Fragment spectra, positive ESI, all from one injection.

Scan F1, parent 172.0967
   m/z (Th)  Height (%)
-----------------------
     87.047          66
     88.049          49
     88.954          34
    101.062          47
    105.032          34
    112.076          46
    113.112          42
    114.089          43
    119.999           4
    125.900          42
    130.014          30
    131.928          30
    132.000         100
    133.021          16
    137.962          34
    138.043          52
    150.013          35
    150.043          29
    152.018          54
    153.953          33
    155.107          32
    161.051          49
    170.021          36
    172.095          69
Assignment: Best ion formula, uncertain: C8H14NO3+. This scan alone may not settle the call. Much of the strong signal is not assigned to this ion. Retention 171 s.

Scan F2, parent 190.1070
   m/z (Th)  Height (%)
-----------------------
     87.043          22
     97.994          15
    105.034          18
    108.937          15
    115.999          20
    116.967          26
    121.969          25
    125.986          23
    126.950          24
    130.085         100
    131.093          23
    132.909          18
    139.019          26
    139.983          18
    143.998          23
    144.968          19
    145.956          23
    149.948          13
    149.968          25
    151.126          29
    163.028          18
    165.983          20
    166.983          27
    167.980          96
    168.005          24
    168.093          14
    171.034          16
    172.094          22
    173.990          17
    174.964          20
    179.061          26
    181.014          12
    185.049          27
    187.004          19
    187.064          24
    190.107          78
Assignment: Best ion formula, uncertain: C8H16NO4+. Much of the strong signal is not assigned to this ion. Retention 175 s.

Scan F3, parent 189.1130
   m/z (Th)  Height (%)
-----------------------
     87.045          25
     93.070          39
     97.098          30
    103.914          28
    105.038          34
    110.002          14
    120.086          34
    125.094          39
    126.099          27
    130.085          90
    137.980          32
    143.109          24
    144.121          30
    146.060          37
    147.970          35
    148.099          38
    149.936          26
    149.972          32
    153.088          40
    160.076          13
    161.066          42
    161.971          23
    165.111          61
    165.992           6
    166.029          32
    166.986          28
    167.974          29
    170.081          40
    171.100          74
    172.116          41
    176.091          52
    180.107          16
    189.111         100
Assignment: Best ion formula, uncertain: C9H17O4+. Much of the strong signal is not assigned to this ion. Retention 193 s.

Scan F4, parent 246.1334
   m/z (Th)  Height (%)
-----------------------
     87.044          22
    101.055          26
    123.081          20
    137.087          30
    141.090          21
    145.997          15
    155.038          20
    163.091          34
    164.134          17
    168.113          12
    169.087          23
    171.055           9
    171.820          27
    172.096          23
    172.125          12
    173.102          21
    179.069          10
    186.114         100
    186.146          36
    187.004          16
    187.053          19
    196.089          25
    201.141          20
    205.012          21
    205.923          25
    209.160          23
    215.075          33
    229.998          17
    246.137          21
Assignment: Best ion formula, uncertain: C11H20NO5+. Much of the strong signal is not assigned to this ion. Retention 172 s.

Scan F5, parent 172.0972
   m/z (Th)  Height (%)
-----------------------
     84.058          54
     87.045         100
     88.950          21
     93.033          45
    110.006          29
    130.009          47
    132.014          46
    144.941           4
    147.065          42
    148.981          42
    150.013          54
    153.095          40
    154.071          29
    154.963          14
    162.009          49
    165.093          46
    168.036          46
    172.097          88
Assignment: Best ion formula, uncertain: C8H14NO3+. Much of the strong signal is not assigned to this ion. Retention 168 s.

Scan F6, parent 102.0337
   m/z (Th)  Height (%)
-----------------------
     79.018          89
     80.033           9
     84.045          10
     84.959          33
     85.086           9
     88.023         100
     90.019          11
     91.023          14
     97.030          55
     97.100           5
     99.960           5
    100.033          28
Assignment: No confident match or formula. Retention 180 s.

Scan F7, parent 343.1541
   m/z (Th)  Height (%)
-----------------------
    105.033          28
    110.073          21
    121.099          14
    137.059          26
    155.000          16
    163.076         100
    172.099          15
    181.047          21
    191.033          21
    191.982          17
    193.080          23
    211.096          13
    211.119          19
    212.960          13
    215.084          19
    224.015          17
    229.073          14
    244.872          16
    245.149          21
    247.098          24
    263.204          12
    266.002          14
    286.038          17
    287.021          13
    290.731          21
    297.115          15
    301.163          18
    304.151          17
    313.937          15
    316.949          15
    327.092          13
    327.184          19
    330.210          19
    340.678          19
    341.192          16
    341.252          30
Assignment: Best ion formula, uncertain: C20H23O5+. Much of the strong signal is not assigned to this ion. Retention 184 s.

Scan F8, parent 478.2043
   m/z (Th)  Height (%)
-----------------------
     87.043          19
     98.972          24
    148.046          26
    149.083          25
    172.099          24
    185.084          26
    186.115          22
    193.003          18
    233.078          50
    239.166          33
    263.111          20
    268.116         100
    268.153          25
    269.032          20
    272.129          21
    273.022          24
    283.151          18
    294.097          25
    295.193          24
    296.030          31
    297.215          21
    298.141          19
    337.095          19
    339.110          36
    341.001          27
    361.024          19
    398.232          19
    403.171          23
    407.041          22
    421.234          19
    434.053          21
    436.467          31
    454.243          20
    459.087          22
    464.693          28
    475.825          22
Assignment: Neutral losses: C2H5NO2 to 403.171, C6H12O6 to 298.141. Retention 179 s.

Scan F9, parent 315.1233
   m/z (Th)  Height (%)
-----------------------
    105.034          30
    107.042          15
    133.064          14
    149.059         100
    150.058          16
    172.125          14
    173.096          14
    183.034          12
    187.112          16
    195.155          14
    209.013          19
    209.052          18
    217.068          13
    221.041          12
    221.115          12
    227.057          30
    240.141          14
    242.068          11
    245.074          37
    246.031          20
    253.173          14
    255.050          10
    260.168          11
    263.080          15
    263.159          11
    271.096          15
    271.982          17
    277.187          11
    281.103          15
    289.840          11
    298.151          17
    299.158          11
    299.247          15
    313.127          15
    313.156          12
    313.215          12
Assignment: Best ion formula, uncertain: C18H19O5+. Much of the strong signal is not assigned to this ion. Retention 192 s.

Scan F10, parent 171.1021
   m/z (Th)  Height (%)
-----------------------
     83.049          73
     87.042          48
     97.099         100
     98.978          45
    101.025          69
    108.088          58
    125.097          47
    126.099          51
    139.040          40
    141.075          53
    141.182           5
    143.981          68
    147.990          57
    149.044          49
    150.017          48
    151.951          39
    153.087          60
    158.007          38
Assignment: Best ion formula, uncertain: C9H15O3+. Much of the strong signal is not assigned to this ion. Retention 193 s.

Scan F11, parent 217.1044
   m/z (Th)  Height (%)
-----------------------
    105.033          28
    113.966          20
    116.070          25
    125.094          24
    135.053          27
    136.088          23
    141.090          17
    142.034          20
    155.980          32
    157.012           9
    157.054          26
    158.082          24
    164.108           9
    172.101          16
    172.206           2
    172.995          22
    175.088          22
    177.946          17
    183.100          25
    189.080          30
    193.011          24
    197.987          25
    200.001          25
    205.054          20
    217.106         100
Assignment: Unassigned. Retention 183 s.

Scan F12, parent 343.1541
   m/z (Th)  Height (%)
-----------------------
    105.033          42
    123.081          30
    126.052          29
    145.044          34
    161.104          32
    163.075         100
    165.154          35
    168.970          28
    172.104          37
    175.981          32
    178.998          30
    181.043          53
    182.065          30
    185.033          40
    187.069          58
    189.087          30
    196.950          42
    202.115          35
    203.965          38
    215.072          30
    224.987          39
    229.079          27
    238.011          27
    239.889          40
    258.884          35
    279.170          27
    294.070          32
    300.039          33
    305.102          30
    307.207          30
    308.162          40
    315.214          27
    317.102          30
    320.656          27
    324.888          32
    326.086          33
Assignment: Best ion formula, uncertain: C20H23O5+. This scan alone may not settle the call. Much of the strong signal is not assigned to this ion. Retention 176 s.

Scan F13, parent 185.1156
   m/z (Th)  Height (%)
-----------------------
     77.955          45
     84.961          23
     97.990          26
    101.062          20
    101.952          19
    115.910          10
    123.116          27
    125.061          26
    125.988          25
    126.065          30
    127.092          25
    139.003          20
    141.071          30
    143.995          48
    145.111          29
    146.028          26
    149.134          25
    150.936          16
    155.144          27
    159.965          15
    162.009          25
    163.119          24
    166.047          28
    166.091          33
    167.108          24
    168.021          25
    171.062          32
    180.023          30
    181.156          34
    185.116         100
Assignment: Best ion formula, uncertain: C10H17O3+. This scan alone may not settle the call. Much of the strong signal is not assigned to this ion. Retention 180 s.

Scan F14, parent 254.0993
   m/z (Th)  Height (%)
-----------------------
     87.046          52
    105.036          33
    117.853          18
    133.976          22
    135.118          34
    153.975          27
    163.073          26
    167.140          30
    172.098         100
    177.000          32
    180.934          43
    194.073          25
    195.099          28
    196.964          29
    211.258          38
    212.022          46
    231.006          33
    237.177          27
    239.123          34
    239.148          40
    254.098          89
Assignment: Ion formula C10H17NNaO5+; adduct and structure open. This scan alone may not settle the call. Much of the strong signal is not assigned to this ion. Retention 173 s.

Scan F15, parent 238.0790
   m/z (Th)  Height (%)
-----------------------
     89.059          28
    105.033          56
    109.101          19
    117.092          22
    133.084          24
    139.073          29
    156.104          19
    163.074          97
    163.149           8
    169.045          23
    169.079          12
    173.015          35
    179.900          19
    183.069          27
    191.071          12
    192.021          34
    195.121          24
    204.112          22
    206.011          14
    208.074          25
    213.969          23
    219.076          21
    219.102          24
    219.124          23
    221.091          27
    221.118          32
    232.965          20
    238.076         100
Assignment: Small ions: 89.059 C4H9O2+. Retention 173 s.

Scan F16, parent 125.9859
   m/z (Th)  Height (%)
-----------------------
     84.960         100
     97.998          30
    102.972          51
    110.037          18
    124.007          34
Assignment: Likely calcium adduct ion: CaC3H4NO2+. This scan alone may not settle the call. (p = 0.82). Retention 170 s.

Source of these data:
Organism or sample type: Homo sapiens
Acquired on: maXis (Bruker Daltonics maXis series)
Preparation in this study: Stool swab extraction in 96-well plates; C18 reversed-phase LC-MS/MS, positive mode, maXis QTOF.
Material: human stool
Study: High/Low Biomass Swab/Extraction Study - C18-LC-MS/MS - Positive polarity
